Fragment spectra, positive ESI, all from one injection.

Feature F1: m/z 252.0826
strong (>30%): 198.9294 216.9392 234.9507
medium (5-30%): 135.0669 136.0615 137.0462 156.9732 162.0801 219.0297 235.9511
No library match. No formula scored well. Low-mass fragments fit 136.0615 C5H6N5+. Possible markers: 136.0615 (protonated adenine). Retention time: 0.9 min.

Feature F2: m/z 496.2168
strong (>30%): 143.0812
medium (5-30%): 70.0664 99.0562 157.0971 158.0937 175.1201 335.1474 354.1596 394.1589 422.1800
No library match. No formula scored well. Low-mass fragments fit 157.0971 C7H13N2O2+, 143.0812 C6H11N2O2+. Retention time: 2.7 min.

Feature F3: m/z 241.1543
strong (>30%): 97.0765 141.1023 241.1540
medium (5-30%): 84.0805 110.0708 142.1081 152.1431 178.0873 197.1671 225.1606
Best ion formula, uncertain: C12H21N2O3+. Retention time: 2.8 min.
Peak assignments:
- 241.1540 C12H21N2O3+ precursor
- 152.1431 C10H18N+ loss of C2H3NO3
- 141.1023 C7H13N2O+ loss of C5H8O2
- 97.0765 C5H9N2+ loss of C7H12O3
- 84.0805 C5H10N+ loss of C7H11NO3

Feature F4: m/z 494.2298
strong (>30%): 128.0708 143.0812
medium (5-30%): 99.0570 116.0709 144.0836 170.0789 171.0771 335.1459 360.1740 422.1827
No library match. No formula scored well. Low-mass fragments fit 143.0812 C6H11N2O2+, 128.0708 C6H10NO2+, 116.0709 C5H10NO2+. Retention time: 2.8 min.

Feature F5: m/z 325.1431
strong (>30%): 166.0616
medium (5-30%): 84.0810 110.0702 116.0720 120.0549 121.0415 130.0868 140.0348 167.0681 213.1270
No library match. No formula scored well. Low-mass fragments fit 130.0868 C6H12NO2+, 120.0549 C6H6N3+, 84.0810 C5H10N+. Possible markers: 84.0810 (lysine or pipecolate immonium). Retention time: 3.0 min.

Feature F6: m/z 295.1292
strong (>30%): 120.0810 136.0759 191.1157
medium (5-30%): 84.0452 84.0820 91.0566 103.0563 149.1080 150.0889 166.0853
Tentatively Glutamylphenylalanine, NC(CCC(=O)NC(Cc1ccccc1)C(=O)O)C(=O)O (C14H18N2O5, [M+H]+). Class: Carboxylic acids and derivatives. Retention time: 3.1 min.
Peak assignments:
- 166.0853 C9H12NO2+ loss of C5H7NO3
- 149.1080 C9H13N2+ loss of C5H6O5
- 136.0759 C8H10NO+ loss of C6H9NO4
- 120.0810 C8H10N+ loss of C6H9NO5
- 84.0452 C4H6NO+
Chance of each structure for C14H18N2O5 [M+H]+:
- Glutamylphenylalanine, NC(CCC(=O)NC(Cc1ccccc1)C(=O)O)C(=O)O 0.58
- other 0.42

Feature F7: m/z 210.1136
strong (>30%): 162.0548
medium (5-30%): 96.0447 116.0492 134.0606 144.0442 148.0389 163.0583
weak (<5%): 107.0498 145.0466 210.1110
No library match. No formula scored well. Low-mass fragments fit 96.0447 C5H6NO+. Retention time: 3.1 min.

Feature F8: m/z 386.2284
strong (>30%): 110.0713 156.0765 340.2224 386.2305
medium (5-30%): 95.0603 116.0713 162.0548 282.0314 341.2248 384.2117
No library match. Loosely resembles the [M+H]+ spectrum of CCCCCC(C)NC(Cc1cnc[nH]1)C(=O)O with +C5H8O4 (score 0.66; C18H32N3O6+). Ranked ion formulas (unconfirmed): C18H32N3O6+ 0.63. The first would be C18H31N3O6 as [M+H]+. If C18H32N3O6+: fragment formulas: 340.2224 C17H30N3O4+, 162.0548 C9H8NO2+, 156.0765 C6H10N3O2+, 116.0713 C5H10NO2+, 110.0713 C5H8N3+, 95.0603 C5H7N2+. Precursor loses CH2O2 to 340.2224. Retention time: 3.1 min.

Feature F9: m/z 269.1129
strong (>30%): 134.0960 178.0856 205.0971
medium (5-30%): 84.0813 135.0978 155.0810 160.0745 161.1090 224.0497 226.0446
Ion formula C12H17N2O5+; adduct and structure open. A better scan would help confirm this. Retention time: 3.2 min.
Peak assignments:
- 205.0971 C11H13N2O2+ loss of CH2O2 + H2O
- 178.0856 C10H12NO2+ loss of C2H5NO3
- 155.0810 C7H11N2O2+ loss of C5H6O3
- 134.0960 C9H12N+ loss of C3H5NO5
- 84.0813 C5H10N+ loss of C7H7NO5

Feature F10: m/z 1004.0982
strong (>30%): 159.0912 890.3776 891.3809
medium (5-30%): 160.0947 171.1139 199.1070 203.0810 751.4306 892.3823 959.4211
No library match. No formula scored well. Low-mass fragments fit 159.0912 C10H11N2+. Possible markers: 159.0912 (tryptophan immonium). Retention time: 4.3 min.

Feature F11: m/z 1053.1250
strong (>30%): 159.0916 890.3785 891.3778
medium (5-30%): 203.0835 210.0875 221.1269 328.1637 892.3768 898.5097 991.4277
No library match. No formula scored well. Low-mass fragments fit 159.0916 C10H11N2+. Possible markers: 159.0916 (tryptophan immonium). Retention time: 4.4 min.

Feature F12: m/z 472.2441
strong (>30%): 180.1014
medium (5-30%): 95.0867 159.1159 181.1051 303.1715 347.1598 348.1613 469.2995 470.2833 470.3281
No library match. No formula scored well. Retention time: 4.5 min.

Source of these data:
Organism or sample type: Mus musculus
Instrument: maXis
Preparation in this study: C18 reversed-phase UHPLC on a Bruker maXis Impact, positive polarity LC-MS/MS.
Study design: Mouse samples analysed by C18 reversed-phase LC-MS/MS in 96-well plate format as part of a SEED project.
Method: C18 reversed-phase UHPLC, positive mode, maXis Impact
Project: SEED - select analysis files
Tags: SEED
MassIVE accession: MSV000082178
